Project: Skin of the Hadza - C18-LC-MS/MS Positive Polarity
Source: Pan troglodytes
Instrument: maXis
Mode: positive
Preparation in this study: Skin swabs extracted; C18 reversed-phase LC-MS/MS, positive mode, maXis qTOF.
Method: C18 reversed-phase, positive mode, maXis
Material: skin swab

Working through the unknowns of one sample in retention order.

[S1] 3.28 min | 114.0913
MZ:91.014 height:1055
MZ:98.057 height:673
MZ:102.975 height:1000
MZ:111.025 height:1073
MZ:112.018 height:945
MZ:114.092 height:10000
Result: Tentative composition C6H12NO+.

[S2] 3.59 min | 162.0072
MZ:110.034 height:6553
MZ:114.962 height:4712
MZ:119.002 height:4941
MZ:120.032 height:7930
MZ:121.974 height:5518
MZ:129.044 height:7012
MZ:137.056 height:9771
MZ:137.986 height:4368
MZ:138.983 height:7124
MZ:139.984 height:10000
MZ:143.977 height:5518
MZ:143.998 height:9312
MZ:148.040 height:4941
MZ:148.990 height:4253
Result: Neutral losses: HNCO to 119.002. By mass alone: 110.034 C4H4N3O+. No formula scored well. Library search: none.

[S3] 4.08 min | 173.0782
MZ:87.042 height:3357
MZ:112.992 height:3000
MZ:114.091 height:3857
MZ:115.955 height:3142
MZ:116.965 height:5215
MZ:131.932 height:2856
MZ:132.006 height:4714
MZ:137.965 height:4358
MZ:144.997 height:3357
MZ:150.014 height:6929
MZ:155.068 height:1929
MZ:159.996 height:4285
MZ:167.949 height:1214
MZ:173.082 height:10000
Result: Neutral losses: H2O to 155.068. No formula scored well. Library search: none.

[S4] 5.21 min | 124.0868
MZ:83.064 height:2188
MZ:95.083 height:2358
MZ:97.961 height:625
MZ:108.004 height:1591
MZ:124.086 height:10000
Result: Tentative composition C6H10N3+. This scan alone may not settle the call.

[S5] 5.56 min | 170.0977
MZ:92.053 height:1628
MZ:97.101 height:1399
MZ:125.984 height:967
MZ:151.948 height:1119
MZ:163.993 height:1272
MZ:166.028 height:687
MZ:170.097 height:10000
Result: Tentative composition C12H12N+. This scan alone may not settle the call.

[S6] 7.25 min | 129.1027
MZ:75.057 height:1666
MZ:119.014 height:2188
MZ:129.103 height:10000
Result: Tentative composition C6H13N2O+. This scan alone may not settle the call.

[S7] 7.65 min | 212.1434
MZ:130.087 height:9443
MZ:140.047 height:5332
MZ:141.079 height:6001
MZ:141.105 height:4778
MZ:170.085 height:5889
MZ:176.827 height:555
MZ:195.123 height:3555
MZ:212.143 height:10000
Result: Tentative composition C15H18N+. This scan alone may not settle the call. Much of the strong signal is not assigned to this ion.

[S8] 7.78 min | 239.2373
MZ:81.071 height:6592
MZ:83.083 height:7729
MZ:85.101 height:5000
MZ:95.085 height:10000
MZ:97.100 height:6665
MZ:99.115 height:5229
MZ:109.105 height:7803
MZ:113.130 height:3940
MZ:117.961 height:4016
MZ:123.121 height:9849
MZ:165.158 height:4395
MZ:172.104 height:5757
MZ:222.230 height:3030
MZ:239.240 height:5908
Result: Assigned ions: 95.085 C7H11+, 85.101 C6H13+, 81.071 C6H9+. Tentative composition C16H31O+. Much of the strong signal is not assigned to this ion.

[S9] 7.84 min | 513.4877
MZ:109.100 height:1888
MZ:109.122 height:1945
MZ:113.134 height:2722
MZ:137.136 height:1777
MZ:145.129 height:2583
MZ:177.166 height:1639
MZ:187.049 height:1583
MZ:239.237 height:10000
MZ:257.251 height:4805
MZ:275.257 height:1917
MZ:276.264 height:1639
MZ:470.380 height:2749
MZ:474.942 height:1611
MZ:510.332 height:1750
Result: Tentative composition C32H65O4+. Much of the strong signal is not assigned to this ion.

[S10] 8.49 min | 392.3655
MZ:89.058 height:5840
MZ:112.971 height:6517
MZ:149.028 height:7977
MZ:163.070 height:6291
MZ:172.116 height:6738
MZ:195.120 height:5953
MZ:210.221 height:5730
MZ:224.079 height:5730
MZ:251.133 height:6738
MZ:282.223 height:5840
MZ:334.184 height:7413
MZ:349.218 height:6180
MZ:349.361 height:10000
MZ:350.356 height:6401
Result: Neutral losses: C2H2O to 350.356, HNCO to 349.361. No formula scored well. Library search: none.

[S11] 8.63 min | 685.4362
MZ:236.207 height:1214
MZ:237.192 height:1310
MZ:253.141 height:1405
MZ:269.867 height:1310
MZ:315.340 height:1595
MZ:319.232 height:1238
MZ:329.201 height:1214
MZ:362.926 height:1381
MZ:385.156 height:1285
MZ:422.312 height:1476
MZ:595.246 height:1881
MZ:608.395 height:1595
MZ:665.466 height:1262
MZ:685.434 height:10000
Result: The ion is C42H63NaO4P+. Another ion of the same compound would help confirm this.

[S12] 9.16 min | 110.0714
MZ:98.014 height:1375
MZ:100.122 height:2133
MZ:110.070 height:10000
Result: Tentative composition C5H8N3+. This scan alone may not settle the call.

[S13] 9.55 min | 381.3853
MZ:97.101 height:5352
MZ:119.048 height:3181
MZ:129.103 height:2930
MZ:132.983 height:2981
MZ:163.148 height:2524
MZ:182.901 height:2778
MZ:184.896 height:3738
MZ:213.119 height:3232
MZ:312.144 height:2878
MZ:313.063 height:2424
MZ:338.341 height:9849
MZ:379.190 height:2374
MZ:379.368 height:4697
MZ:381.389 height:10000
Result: By mass alone: 97.101 C7H13+. Tentative formulas, best first: C24H49N2O+ (score 0.17, explains 35%). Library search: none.
